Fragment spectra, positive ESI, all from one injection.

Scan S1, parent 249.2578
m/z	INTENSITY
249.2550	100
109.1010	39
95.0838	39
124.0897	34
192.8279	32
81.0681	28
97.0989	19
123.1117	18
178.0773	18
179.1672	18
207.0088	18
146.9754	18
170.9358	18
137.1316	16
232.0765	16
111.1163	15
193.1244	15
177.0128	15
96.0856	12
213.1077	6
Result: By mass alone: 137.1316 C10H17+, 111.1163 C8H15+, 109.1010 C8H13+. No confident formula. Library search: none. Elutes at 606 s.

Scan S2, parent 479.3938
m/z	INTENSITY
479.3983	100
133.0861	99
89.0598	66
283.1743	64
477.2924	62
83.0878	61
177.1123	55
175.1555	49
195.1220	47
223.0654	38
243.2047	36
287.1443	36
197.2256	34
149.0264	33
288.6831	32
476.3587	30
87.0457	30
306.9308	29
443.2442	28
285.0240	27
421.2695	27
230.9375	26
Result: By mass alone: 133.0861 C6H13O3+, 89.0598 C4H9O2+. Formula candidates: C26H55O7+, score 0.10. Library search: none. Elutes at 608 s.

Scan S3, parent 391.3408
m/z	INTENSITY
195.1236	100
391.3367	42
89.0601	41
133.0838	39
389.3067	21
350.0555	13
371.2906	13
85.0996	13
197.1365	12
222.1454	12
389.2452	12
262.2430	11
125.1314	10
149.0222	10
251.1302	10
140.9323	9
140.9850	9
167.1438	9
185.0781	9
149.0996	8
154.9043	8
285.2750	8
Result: By mass alone: 167.1438 C11H19O+, 89.0601 C4H9O2+. No confident formula. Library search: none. Elutes at 608 s.

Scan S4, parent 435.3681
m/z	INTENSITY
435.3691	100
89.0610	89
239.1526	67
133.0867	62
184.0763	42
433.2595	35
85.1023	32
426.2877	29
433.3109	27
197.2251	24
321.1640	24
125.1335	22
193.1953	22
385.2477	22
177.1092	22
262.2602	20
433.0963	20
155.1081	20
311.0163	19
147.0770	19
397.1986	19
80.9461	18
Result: By mass alone: 133.0867 C6H13O3+. No confident formula. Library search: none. Elutes at 610 s.

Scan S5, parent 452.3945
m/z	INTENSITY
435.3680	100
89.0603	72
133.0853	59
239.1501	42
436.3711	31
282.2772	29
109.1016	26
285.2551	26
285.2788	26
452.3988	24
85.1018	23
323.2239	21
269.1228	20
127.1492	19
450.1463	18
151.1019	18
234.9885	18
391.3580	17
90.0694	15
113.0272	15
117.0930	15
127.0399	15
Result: Ion formula probably C24H54NO6+. Elutes at 610 s.

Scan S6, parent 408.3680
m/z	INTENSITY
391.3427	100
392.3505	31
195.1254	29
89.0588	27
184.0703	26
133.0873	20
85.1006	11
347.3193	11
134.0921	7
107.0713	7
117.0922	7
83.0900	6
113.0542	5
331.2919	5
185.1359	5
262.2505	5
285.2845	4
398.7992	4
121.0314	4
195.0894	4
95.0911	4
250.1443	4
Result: Ion formula probably C22H50NO5+. This scan alone may not settle the call. Estimated probability 0.72. Elutes at 611 s.
Peaks:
  85.1006 = C6H13+
  391.3427 = C22H47O5+ loss of NH3
Structure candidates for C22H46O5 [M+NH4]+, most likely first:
  0.24 2-[2-[2-(2-tetradecoxyethoxy)ethoxy]ethoxy]ethanol, CCCCCCCCCCCCCCOCCOCCOCCOCCO
  0.76 something else

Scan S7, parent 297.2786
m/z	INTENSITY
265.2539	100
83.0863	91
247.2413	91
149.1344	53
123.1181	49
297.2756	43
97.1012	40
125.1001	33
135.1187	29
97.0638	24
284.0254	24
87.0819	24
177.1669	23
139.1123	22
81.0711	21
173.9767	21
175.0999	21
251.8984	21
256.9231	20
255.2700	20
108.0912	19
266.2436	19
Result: Ion C19H37O2+, likely [M+H]+ of C19H36O2; structure open. Elutes at 617 s.

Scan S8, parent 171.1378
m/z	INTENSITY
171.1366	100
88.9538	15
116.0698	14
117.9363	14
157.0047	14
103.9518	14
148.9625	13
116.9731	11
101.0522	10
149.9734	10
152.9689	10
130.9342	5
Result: Ion formula probably C10H19O2+. Elutes at 617 s.

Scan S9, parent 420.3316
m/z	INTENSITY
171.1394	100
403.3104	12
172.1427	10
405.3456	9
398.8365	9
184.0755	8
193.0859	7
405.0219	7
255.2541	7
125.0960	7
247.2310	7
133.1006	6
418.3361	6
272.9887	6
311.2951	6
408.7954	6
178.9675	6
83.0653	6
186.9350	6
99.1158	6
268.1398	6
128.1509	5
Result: Ion formula probably C22H46NO6+. Elutes at 618 s.

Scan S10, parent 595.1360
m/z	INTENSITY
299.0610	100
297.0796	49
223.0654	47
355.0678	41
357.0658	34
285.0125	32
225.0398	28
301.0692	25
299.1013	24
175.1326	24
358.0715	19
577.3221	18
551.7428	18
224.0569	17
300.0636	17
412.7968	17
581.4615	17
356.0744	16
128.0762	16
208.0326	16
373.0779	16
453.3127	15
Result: Reads as siloxane background ion. This scan alone may not settle the call. Estimated probability 0.92. Elutes at 618 s.

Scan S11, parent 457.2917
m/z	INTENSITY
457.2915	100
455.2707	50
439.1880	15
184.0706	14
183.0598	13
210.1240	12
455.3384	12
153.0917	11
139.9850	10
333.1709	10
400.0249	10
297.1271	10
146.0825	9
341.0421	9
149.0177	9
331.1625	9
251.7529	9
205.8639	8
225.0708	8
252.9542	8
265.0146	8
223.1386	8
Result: By mass alone: 153.0917 C9H13O2+. No confident formula. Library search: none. Elutes at 622 s.

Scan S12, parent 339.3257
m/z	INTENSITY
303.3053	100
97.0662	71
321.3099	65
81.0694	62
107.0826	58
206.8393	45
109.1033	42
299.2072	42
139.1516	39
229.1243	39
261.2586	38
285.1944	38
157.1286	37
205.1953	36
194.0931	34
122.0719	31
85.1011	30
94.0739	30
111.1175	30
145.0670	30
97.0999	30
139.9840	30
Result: Ion formula C22H43O2+; adduct and structure open. Some main peaks are unassigned, so the spectrum may be mixed. Elutes at 634 s.

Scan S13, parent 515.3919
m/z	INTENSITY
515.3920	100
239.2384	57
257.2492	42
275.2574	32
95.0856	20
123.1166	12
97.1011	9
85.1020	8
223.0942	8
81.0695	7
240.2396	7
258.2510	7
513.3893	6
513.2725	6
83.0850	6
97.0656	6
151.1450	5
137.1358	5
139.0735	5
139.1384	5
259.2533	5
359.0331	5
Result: By mass alone: 123.1166 C9H15+, 97.1011 C7H13+, 97.0656 C6H9O+, 95.0856 C7H11+, 85.1020 C6H13+, 83.0850 C6H11+, 81.0695 C6H9+. No confident formula. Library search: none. Elutes at 636 s.

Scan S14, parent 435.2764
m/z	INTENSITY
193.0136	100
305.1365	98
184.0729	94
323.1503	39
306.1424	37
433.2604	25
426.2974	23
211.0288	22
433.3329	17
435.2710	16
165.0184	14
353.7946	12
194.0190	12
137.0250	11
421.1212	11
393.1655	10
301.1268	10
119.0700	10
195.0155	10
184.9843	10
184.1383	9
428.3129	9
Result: By mass alone: 119.0700 C5H11O3+. No confident formula. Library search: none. Elutes at 649 s.

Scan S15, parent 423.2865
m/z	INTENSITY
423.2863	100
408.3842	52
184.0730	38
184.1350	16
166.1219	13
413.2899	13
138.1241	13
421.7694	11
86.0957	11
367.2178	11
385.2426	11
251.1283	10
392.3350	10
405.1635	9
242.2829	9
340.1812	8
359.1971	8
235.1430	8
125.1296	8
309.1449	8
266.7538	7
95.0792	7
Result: By mass alone: 86.0957 C5H12N+. No confident formula. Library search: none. Elutes at 663 s.

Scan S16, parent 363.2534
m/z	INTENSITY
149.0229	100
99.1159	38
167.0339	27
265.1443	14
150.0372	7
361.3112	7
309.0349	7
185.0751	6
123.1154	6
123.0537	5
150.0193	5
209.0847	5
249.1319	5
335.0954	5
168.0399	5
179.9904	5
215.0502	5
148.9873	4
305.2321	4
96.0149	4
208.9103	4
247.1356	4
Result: Ion C22H35O4+, likely [M+H]+ of C22H34O4; structure open. Class: Benzene and substituted derivatives. Estimated probability 0.82. Elutes at 663 s.
Peaks:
  99.1159 = C7H15+
  149.0229 = C8H5O3+
  167.0339 = C8H7O4+ loss of C14H28
  265.1443 = C15H21O4+ loss of C7H14
Structure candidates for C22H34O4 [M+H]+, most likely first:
  0.17 Diheptyl phthalate, CCCCCCCOC(=O)c1ccccc1C(=O)OCCCCCCC
  0.12 Diisoheptyl phthalate, CC(C)CCCCOC(=O)c1ccccc1C(=O)OCCCCC(C)C
  0.03 bis(3-methylhexyl) benzene-1,2-dicarboxylate, CCCC(C)CCOC(=O)c1ccccc1C(=O)OCCC(C)CCC
  0.68 something else

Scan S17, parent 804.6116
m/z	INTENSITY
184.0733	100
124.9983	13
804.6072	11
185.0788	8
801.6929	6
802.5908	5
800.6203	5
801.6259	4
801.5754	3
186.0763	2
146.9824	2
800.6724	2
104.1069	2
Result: Tentatively the lipid PC 36:1;O (C44H86NO9P, [M+H]+). Estimated probability 0.54. Elutes at 672 s.
Peaks:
  184.0733 = C5H15NO4P+
  804.6072 = precursor

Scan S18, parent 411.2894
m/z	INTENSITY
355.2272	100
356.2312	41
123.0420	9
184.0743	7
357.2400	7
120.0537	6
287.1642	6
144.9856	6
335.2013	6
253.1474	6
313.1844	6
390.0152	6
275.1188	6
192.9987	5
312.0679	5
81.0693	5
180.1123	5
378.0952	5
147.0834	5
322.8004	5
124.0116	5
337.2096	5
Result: Ion formula probably C27H39O3+. Estimated probability 0.86. Elutes at 677 s.
Peaks:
  81.0693 = C6H9+
  287.1642 = C18H23O3+ loss of C9H16
  355.2272 = C23H31O3+ loss of C4H8

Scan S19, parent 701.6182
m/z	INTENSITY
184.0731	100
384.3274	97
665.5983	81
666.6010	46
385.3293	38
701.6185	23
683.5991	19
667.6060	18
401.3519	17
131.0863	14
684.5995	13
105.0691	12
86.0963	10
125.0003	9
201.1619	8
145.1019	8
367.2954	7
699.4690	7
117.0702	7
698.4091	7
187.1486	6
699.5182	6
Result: Precursor loses 2 H2O to 665.5983. By mass alone: 145.1019 C11H13+, 131.0863 C10H11+, 117.0702 C9H9+, 105.0691 C8H9+, 86.0963 C5H12N+. No confident formula. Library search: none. Elutes at 699 s.

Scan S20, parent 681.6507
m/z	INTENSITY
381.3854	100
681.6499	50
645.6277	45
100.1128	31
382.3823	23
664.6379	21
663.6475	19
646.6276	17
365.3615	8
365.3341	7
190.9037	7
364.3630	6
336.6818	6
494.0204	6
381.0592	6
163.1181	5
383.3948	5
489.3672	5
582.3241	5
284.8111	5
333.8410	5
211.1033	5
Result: Ion C42H85N2O4+, likely [M+H]+ of C42H84N2O4; structure open. Estimated probability 0.82. Elutes at 703 s.
Peaks:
  100.1128 = C6H14N+
  381.3854 = C24H49N2O+
  645.6277 = C42H81N2O2+ loss of 2 H2O
  681.6499 = precursor
Structure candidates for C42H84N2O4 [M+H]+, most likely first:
  0.20 CCCCCCC(O)CCCCCCCCCCC(=O)NCCCCCCNC(=O)CCCCCCCCCCC(O)CCCCCC
  0.80 something else

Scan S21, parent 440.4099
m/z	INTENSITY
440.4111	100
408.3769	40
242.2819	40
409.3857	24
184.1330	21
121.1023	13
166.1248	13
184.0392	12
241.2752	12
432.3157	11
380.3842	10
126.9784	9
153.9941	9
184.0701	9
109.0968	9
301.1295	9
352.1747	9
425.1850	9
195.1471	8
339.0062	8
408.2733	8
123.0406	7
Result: Ion formula probably C27H54NO3+. Elutes at 724 s.

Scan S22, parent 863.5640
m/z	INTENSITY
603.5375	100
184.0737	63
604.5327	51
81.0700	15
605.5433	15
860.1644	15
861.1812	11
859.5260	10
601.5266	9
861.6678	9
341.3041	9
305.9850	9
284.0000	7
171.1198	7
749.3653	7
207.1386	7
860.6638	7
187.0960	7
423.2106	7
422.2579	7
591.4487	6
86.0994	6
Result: By mass alone: 81.0700 C6H9+. No confident formula. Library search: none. Elutes at 726 s.

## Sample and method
Acquired on: maXis 4G
Run details: run type: blank
Title: Nobel twin study blood plasma
